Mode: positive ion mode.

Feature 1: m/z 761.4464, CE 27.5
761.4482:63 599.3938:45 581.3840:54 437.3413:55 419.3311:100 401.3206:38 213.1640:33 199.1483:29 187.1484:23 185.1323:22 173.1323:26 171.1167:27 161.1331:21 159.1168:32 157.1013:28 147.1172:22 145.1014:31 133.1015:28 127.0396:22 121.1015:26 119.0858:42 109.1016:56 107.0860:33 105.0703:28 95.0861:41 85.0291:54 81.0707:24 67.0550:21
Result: Tentative composition C42H65O12+.
Peak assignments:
  761.4482 precursor
  599.3938 C36H55O7+ loss of C6H10O5
  581.3840 C36H53O6+ loss of C6H12O6
  437.3413 C30H45O2+
  419.3311 C30H43O+
  401.3206 C30H41+
  213.1640 C16H21+
  199.1483 C15H19+
  187.1484 C14H19+
  185.1323 C14H17+
  173.1323 C13H17+
  171.1167 C13H15+
  161.1331 C12H17+
  159.1168 C12H15+
  157.1013 C12H13+
  147.1172 C11H15+
  145.1014 C11H13+
  133.1015 C10H13+
  127.0396 C6H7O3+
  121.1015 C9H13+
  119.0858 C9H11+
  109.1016 C8H13+
  107.0860 C8H11+
  105.0703 C8H9+
  95.0861 C7H11+
  85.0291 C4H5O2+
  81.0707 C6H9+
  67.0550 C5H7+

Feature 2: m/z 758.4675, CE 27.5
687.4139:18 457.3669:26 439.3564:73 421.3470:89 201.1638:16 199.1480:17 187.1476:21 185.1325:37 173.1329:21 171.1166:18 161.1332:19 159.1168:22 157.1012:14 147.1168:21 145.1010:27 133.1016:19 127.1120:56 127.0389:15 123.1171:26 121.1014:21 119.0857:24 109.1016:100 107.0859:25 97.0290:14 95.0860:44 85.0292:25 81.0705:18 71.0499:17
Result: Tentative composition C39H68NO13+.
Peak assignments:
  687.4139 C39H59O10+ loss of H9NO3
  457.3669 C30H49O3+
  439.3564 C30H47O2+
  201.1638 C15H21+
  199.1480 C15H19+
  187.1476 C14H19+
  185.1325 C14H17+
  173.1329 C13H17+
  171.1166 C13H15+
  161.1332 C12H17+
  159.1168 C12H15+
  157.1012 C12H13+
  147.1168 C11H15+
  145.1010 C11H13+
  133.1016 C10H13+
  127.1120 C8H15O+
  127.0389 C6H7O3+
  123.1171 C9H15+
  121.1014 C9H13+
  119.0857 C9H11+
  109.1016 C8H13+
  107.0859 C8H11+
  97.0290 C5H5O2+
  95.0860 C7H11+
  85.0292 C4H5O2+
  81.0705 C6H9+
  71.0499 C4H7O+

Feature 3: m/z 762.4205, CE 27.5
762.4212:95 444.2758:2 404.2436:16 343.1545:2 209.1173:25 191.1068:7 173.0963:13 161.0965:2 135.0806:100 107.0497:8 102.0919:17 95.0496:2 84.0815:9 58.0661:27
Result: By mass alone: 135.0806 C9H11O+, 107.0497 C7H7O+, 102.0919 C5H12NO+, 84.0815 C5H10N+.

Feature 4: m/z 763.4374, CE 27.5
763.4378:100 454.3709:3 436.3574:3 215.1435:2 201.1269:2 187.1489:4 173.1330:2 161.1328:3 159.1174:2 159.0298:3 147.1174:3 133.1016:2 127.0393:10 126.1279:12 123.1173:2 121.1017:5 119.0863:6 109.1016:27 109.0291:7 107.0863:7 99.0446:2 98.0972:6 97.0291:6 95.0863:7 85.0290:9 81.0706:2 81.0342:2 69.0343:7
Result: By mass alone: 173.1330 C13H17+, 161.1328 C12H17+, 159.1174 C12H15+, 147.1174 C11H15+, 133.1016 C10H13+, 127.0393 C6H7O3+, 126.1279 C8H16N+, 123.1173 C9H15+, 121.1017 C9H13+, 119.0863 C9H11+, 109.1016 C8H13+, 109.0291 C6H5O2+, 99.0446 C5H7O2+, 98.0972 C6H12N+, 97.0291 C5H5O2+, 95.0863 C7H11+, 85.0290 C4H5O2+, 81.0342 C5H5O+.

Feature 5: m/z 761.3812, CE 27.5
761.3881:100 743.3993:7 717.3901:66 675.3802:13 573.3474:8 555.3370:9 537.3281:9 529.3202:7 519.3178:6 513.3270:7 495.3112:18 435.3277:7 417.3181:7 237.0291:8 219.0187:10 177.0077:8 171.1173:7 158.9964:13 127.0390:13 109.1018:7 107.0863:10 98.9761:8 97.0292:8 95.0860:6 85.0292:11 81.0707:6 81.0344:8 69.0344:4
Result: Losses from the precursor: C3H2O3 to 675.3802. By mass alone: 171.1173 C13H15+, 127.0390 C6H7O3+, 109.1018 C8H13+, 107.0863 C8H11+, 97.0292 C5H5O2+, 95.0860 C7H11+.

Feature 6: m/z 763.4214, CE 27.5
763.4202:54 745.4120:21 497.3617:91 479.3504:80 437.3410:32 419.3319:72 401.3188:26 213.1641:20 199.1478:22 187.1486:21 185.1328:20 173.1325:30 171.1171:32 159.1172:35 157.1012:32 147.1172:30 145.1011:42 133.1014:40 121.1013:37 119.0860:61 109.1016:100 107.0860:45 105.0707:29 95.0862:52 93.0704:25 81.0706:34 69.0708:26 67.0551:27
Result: Losses from the precursor: H2O to 745.4120. By mass alone: 173.1325 C13H17+, 171.1171 C13H15+, 159.1172 C12H15+, 157.1012 C12H13+, 147.1172 C11H15+, 145.1011 C11H13+, 133.1014 C10H13+, 121.1013 C9H13+, 119.0860 C9H11+, 109.1016 C8H13+, 107.0860 C8H11+, 95.0862 C7H11+, 93.0704 C7H9+, 81.0706 C6H9+.

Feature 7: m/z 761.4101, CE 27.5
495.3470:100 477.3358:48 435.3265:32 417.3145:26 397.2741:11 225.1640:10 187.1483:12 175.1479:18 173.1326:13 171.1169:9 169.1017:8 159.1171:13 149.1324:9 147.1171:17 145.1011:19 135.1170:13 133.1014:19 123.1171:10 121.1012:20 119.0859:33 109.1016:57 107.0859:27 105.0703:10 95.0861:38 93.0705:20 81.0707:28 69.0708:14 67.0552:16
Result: Tentative composition C41H61O13+.
Peak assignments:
  495.3470 C32H47O4+
  477.3358 C32H45O3+
  435.3265 C30H43O2+
  417.3145 C30H41O+
  397.2741 C26H37O3+
  225.1640 C17H21+
  187.1483 C14H19+
  175.1479 C13H19+
  173.1326 C13H17+
  171.1169 C13H15+
  169.1017 C13H13+
  159.1171 C12H15+
  149.1324 C11H17+
  147.1171 C11H15+
  145.1011 C11H13+
  135.1170 C10H15+
  133.1014 C10H13+
  123.1171 C9H15+
  121.1012 C9H13+
  119.0859 C9H11+
  109.1016 C8H13+
  107.0859 C8H11+
  105.0703 C8H9+
  95.0861 C7H11+
  93.0705 C7H9+
  81.0707 C6H9+
  69.0708 C5H9+
  67.0552 C5H7+

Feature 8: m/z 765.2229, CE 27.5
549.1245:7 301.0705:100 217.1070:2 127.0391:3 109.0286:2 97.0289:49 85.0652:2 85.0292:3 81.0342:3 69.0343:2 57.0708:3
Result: Tentative composition C35H41O19+. Likely class: Flavonoids.
Peak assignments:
  549.1245 C25H25O14+
  301.0705 C16H13O6+
  97.0289 C5H5O2+

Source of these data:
Source given for the study: Astragalus membranaceus
MS platform: Q Exactive
Project: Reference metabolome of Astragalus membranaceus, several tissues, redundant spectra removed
